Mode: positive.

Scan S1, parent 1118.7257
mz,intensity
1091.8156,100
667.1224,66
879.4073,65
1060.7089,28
Tentative composition C60H96N9O11+. Another ion of the same compound would help confirm this. Some main peaks are unassigned, so the spectrum may be mixed. Retention 501 s. CE 35.

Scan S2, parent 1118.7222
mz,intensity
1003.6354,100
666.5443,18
Tentative composition C60H96N9O11+. Another ion of the same compound would help confirm this. Retention 540 s. CE 35.

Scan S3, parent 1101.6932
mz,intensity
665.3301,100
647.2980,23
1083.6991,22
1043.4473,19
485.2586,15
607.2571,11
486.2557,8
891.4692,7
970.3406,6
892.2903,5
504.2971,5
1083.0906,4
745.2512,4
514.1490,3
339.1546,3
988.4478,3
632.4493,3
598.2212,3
[M+H]+ of C60H92N8O11; a weak lead is Aureobasidin A, CCC(C)C1NC(=O)C2CCCN2C(=O)C(Cc2ccccc2)N(C)C(=O)C(Cc2ccccc2)NC(=O)C(C(C)C)N(C)C(=O)C(C(C)CC)OC(=O)C(C(C)(C)O)N(C)C(=O)C(CC(C)C)NC(=O)C(C(C)C)N(C)C1=O or something close to it. Class: Peptidomimetics. A better scan would help confirm this. Retention 524 s. CE 35.
Chance of each structure for C60H92N8O11 [M+H]+: 0.52 Aureobasidin A, CCC(C)C1NC(=O)C2CCCN2C(=O)C(Cc2ccccc2)N(C)C(=O)C(Cc2ccccc2)NC(=O)C(C(C)C)N(C)C(=O)C(C(C)CC)OC(=O)C(C(C)(C)O)N(C)C(=O)C(CC(C)C)NC(=O)C(C(C)C)N(C)C1=O | 0.09 CCC(C)C1OC(=O)C(C(C)(C)O)N(C)C(=O)C(CC(C)C)NC(=O)C(C(C)C)N(C)C(=O)C(CC(C)C)NC(=O)C2CCCN2C(=O)C(Cc2ccccc2)N(C)C(=O)C(Cc2ccccc2)NC(=O)C(C(C)C)N(C)C1=O | 0.05 CCC(C)C1N=C(O)C2CCCN2C(=O)C(C(O)c2ccccc2)N(C)C(=O)C(Cc2ccccc2)N=C(O)C(C(C)C)N(C)C(=O)C(C(C)CC)OC(=O)C(C(C)C)N(C)C(=O)C(CC(C)C)N=C(O)C(C(C)C)N(C)C1=O | 0.04 CCC(C)C1NC(=O)C2CCCN2C(=O)C(Cc2ccccc2)N(C)C(=O)C(Cc2ccccc2)NC(=O)C(C(C)C)N(C)C(=O)C(C(C)CC)OC(=O)C(C(O)CC)N(C)C(=O)C(CC(C)C)NC(=O)C(C(C)C)N(C)C1=O | 0.04 CCC(C)C1NC(=O)C2CCCN2C(=O)C(Cc2ccccc2)N(C)C(=O)C(Cc2ccccc2)NC(=O)C(C(C)C)N(C)C(=O)C(C(C)CC)OC(=O)C(C(C)CO)N(C)C(=O)C(CC(C)C)NC(=O)C(C(C)C)N(C)C1=O | 0.26 not listed
Peaks: 891.4692: C45H63N8O11+

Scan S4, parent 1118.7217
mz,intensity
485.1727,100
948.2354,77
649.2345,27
Tentative composition C60H96N9O11+. Another ion of the same compound would help confirm this. Retention 510 s. CE 35.

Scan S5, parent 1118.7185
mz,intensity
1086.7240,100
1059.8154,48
Tentative composition C60H96N9O11+. Another ion of the same compound would help confirm this. Retention 534 s. CE 35.

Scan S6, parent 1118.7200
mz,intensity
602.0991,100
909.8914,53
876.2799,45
Tentative composition C60H96N9O11+. Another ion of the same compound would help confirm this. Some main peaks are unassigned, so the spectrum may be mixed. Retention 528 s. CE 35.

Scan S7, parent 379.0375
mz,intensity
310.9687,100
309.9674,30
Likely inorganic or metal-containing ion. A better scan would help confirm this. Retention 545 s. CE 35.

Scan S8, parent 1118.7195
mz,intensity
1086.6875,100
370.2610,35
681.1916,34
Tentative composition C60H96N9O11+. Another ion of the same compound would help confirm this. Retention 523 s. CE 35.

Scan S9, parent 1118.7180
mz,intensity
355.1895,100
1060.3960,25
Tentative composition C60H96N9O11+. Another ion of the same compound would help confirm this. Retention 499 s. CE 35.

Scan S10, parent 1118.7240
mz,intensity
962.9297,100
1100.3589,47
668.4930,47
Tentative composition C60H96N9O11+. Another ion of the same compound would help confirm this. Some main peaks are unassigned, so the spectrum may be mixed. Retention 494 s. CE 35.

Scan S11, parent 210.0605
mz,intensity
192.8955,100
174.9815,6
Likely inorganic or metal-containing ion. A better scan would help confirm this. Retention 491 s. CE 35.

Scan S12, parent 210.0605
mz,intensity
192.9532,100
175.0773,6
Likely inorganic or metal-containing ion. A better scan would help confirm this. Retention 487 s. CE 35.

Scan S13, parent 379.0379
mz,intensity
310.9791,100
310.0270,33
Likely inorganic or metal-containing ion. A better scan would help confirm this. Retention 543 s. CE 35.

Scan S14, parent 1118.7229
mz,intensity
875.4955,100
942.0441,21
Tentative composition C60H96N9O11+. Another ion of the same compound would help confirm this. Retention 521 s. CE 35.

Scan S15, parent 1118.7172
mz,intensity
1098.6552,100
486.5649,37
Tentative composition C60H96N9O11+. Another ion of the same compound would help confirm this. Some main peaks are unassigned, so the spectrum may be mixed. Retention 516 s. CE 35.

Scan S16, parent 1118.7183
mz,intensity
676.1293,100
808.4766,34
Tentative composition C60H96N9O11+. Another ion of the same compound would help confirm this. Some main peaks are unassigned, so the spectrum may be mixed. Retention 506 s. CE 35.

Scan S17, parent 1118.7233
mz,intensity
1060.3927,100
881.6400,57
Tentative composition C60H96N9O11+. Another ion of the same compound would help confirm this. Some main peaks are unassigned, so the spectrum may be mixed. Retention 525 s. CE 35.

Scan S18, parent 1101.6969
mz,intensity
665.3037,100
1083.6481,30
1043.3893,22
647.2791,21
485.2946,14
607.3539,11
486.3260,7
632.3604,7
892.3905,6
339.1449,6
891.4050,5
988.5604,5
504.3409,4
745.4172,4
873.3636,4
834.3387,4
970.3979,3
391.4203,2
[M+H]+ of C60H92N8O11; a weak lead is Aureobasidin A, CCC(C)C1NC(=O)C2CCCN2C(=O)C(Cc2ccccc2)N(C)C(=O)C(Cc2ccccc2)NC(=O)C(C(C)C)N(C)C(=O)C(C(C)CC)OC(=O)C(C(C)(C)O)N(C)C(=O)C(CC(C)C)NC(=O)C(C(C)C)N(C)C1=O or something close to it. A better scan would help confirm this. Retention 491 s. CE 35.
Chance of each structure for C60H92N8O11 [M+H]+: 0.52 Aureobasidin A, CCC(C)C1NC(=O)C2CCCN2C(=O)C(Cc2ccccc2)N(C)C(=O)C(Cc2ccccc2)NC(=O)C(C(C)C)N(C)C(=O)C(C(C)CC)OC(=O)C(C(C)(C)O)N(C)C(=O)C(CC(C)C)NC(=O)C(C(C)C)N(C)C1=O | 0.06 CCC(C)C1OC(=O)C(C(C)(C)O)N(C)C(=O)C(CC(C)C)NC(=O)C(C(C)C)N(C)C(=O)C(CC(C)C)NC(=O)C2CCCN2C(=O)C(Cc2ccccc2)N(C)C(=O)C(Cc2ccccc2)NC(=O)C(C(C)C)N(C)C1=O | 0.42 not listed

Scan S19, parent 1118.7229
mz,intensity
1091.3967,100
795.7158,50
Tentative composition C60H96N9O11+. Another ion of the same compound would help confirm this. Some main peaks are unassigned, so the spectrum may be mixed. Retention 538 s. CE 35.

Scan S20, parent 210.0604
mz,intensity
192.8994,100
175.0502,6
Likely inorganic or metal-containing ion. A better scan would help confirm this. Retention 488 s. CE 35.

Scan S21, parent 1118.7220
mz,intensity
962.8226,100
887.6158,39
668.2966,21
Tentative composition C60H96N9O11+. Another ion of the same compound would help confirm this. Some main peaks are unassigned, so the spectrum may be mixed. Retention 549 s. CE 35.

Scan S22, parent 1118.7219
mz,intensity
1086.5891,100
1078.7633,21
Tentative composition C60H96N9O11+. Another ion of the same compound would help confirm this. Some main peaks are unassigned, so the spectrum may be mixed. Retention 542 s. CE 35.

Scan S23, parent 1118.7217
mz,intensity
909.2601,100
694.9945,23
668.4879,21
Tentative composition C60H96N9O11+. Another ion of the same compound would help confirm this. Some main peaks are unassigned, so the spectrum may be mixed. Retention 492 s. CE 35.

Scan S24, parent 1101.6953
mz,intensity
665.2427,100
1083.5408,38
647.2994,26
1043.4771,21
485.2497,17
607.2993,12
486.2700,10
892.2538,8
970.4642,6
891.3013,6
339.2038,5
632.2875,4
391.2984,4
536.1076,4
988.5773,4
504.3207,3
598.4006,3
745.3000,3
[M+H]+ of C60H92N8O11; a weak lead is Aureobasidin A, CCC(C)C1NC(=O)C2CCCN2C(=O)C(Cc2ccccc2)N(C)C(=O)C(Cc2ccccc2)NC(=O)C(C(C)C)N(C)C(=O)C(C(C)CC)OC(=O)C(C(C)(C)O)N(C)C(=O)C(CC(C)C)NC(=O)C(C(C)C)N(C)C1=O or something close to it. Retention 545 s. CE 35.
Chance of each structure for C60H92N8O11 [M+H]+: 0.56 Aureobasidin A, CCC(C)C1NC(=O)C2CCCN2C(=O)C(Cc2ccccc2)N(C)C(=O)C(Cc2ccccc2)NC(=O)C(C(C)C)N(C)C(=O)C(C(C)CC)OC(=O)C(C(C)(C)O)N(C)C(=O)C(CC(C)C)NC(=O)C(C(C)C)N(C)C1=O | 0.44 not listed
Peaks: 665.2427: C33H37N4O11+

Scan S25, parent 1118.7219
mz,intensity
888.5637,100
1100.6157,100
Tentative composition C60H96N9O11+. Another ion of the same compound would help confirm this. Retention 536 s. CE 35.

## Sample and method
Study organism: Brassica oleracea var. capitata
Instrument: LTQ-FT (Thermo Fisher Scientific)
Sample: organism: Brassica oleracea var. capitata; tissue: leaf; cultivar: Satsuki Jouou
Dataset: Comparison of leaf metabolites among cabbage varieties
